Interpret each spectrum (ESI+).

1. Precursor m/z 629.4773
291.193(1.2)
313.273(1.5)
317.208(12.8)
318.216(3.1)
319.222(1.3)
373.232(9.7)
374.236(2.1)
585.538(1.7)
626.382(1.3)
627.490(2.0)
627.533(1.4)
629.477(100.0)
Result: The ion is C37H66NaO6+. This scan alone may not settle the call. RT 10.8 min.

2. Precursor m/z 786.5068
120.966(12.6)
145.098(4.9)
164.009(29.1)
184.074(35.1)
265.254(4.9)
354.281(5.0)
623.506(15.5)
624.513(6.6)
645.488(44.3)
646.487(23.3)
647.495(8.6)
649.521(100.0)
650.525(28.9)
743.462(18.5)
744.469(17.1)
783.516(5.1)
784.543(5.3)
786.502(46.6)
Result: Best ion formula, uncertain: C43H74NNaO8P+. RT 11.7 min.
Fragment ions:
- 164.009 = C2H8NNaO4P+
- 265.254 = C18H33O+
- 354.281 = C24H36NO+
- 646.487 = C42H64NO4+ (CH10NaO4P lost)
- 743.462 = C41H69NaO8P+ (C2H5N lost)
- 744.469 = C41H70NaO8P+•
- 786.502 = C43H74NNaO8P+ (precursor)

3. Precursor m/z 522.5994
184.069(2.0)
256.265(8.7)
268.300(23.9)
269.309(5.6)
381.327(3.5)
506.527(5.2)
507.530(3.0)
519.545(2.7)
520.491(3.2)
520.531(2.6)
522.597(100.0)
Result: The ion is C36H76N+. This scan alone may not settle the call. RT 12.3 min.
Fragment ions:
- 268.300 = C18H38N+
- 522.597 = C36H76N+ (precursor)

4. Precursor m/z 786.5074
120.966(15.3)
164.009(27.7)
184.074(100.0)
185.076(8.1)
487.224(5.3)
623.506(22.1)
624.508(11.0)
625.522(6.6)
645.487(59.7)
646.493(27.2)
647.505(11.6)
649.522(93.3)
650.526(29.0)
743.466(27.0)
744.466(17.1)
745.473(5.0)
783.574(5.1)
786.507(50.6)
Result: Best ion formula, uncertain: C43H74NNaO8P+. RT 11.0 min.
Fragment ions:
- 164.009 = C2H8NNaO4P+
- 487.224 = C25H37NaO6P+
- 623.506 = C41H67O4+ (C2H7NNaO4P lost)
- 625.522 = C41H69O4+ (C2H5NNaO4P lost)
- 743.466 = C41H69NaO8P+ (C2H5N lost)
- 744.466 = C41H70NaO8P+•
- 786.507 = C43H74NNaO8P+ (precursor)

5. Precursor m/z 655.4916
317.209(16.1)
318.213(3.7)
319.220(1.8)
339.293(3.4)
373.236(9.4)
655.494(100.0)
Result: Best ion formula, uncertain: C39H68NaO6+. RT 10.9 min.
Fragment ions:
- 317.209 = C18H30NaO3+
- 655.494 = C39H68NaO6+ (precursor)

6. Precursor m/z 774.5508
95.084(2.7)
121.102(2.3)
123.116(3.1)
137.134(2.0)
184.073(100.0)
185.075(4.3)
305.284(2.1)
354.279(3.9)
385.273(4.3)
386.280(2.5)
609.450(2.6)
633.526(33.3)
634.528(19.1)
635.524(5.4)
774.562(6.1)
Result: Best ion formula, uncertain: C45H77NO7P+. Likely class: Glycerophospholipids. RT 10.9 min.
Fragment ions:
- 633.526 = C43H69O3+ (C2H8NO4P lost)

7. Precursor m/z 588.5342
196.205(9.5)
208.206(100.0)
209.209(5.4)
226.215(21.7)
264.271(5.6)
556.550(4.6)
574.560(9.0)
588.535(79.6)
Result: A weak lead: Cer 36:1;O2, C36H71NO3, [M+Na]+. This ion alone may not settle the call. RT 12.1 min.
Fragment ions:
- 196.205 = C13H26N+
- 208.206 = C14H26N+
- 264.271 = C18H34N+
- 588.535 = C36H71NNaO3+ (precursor)

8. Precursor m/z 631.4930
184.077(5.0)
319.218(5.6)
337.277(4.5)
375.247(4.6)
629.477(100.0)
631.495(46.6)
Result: Best ion formula, uncertain: C39H67O6+. RT 10.8 min.

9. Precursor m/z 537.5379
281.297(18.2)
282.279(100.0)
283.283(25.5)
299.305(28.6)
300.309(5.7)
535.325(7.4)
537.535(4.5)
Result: Tentatively N-[2-(hexadecanoylamino)ethyl]hexadecanamide, CCCCCCCCCCCCCCCC(=O)NCCNC(=O)CCCCCCCCCCCCCCC or a related isomer (C34H68N2O2, [M+H]+). Likely class: Fatty Acyls. RT 11.9 min.
Fragment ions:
- 281.297 = C18H37N2+
- 282.279 = C18H36NO+
- 299.305 = C18H39N2O+
- 537.535 = C34H69N2O2+ (precursor)
Chance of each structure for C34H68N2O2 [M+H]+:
- N-[2-(hexadecanoylamino)ethyl]hexadecanamide, CCCCCCCCCCCCCCCC(=O)NCCNC(=O)CCCCCCCCCCCCCCC, p=68%
- not listed, p=32%

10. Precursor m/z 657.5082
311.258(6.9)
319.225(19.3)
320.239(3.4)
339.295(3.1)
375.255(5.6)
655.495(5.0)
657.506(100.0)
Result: Best ion formula, uncertain: C39H70NaO6+. RT 11.2 min.
Fragment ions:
- 375.255 = C23H35O4+
- 657.506 = C39H70NaO6+ (precursor)

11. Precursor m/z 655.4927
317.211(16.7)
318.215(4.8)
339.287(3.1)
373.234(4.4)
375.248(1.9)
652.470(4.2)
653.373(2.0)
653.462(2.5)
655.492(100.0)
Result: Best ion formula, uncertain: C39H68NaO6+. RT 10.9 min.
Fragment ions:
- 339.287 = C19H40NaO3+
- 373.234 = C21H34NaO4+
- 375.248 = C21H36NaO4+
- 655.492 = C39H68NaO6+ (precursor)

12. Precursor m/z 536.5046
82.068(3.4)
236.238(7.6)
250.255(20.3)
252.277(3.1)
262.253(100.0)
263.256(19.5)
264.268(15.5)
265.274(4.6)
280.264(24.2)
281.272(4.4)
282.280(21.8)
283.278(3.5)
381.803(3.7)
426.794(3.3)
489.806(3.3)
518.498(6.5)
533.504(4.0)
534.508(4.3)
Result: A weak lead: Cer 34:2;O2, C34H65NO3, [M+H]+. RT 10.9 min.
Fragment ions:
- 236.238 = C16H30N+
- 262.253 = C18H32N+
- 264.268 = C18H34N+
- 280.264 = C18H34NO+
- 282.280 = C18H36NO+

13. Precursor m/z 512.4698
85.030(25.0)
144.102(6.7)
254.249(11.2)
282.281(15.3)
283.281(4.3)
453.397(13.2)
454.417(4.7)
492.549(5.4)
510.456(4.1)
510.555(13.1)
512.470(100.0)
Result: Best ion formula, uncertain: C31H62NO4+. This scan alone may not settle the call. RT 11.1 min.

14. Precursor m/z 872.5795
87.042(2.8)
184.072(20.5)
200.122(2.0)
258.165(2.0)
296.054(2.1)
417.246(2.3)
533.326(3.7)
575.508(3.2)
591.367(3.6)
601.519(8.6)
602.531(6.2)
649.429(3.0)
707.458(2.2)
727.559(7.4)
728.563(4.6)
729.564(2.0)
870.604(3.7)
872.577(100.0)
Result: Best ion formula, uncertain: C50H83NO9P+. This scan alone may not settle the call. RT 11.0 min.
Fragment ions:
- 601.519 = C39H69O4+
- 872.577 = C50H83NO9P+ (precursor)

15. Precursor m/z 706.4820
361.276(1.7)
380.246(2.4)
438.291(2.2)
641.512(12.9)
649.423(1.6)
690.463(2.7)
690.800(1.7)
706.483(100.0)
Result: Best ion formula, uncertain: C37H71NO9P+. The selected precursor is its M+2 isotope peak. RT 12.3 min.

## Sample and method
Source given for the study: food metagenome
Acquired on: maXis
Extract: ethanol-water (19:1)
Material: Trout_raw
Setting: solid material, frozen
Method: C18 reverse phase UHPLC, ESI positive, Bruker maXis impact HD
Study: GFOP - Food - Beverage - Data set 1
Tags: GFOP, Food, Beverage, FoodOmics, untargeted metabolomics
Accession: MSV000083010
